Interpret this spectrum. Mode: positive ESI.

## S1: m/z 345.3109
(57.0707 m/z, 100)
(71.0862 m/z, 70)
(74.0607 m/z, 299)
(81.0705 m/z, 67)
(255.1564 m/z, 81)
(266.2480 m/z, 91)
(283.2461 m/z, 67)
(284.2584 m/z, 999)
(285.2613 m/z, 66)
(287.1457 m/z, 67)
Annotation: Small ions: 81.0705 C6H9+, 74.0607 C3H8NO+, 71.0862 C5H11+. RT = 1710 s

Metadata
Species: Bathymodiolus childressi
Instrument: Q Exactive
Preparation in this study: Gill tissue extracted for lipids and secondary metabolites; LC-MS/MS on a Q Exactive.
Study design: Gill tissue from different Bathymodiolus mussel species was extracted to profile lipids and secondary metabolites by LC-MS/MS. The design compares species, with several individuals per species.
Material: gill tissue
Project: Bathymodiolus comp
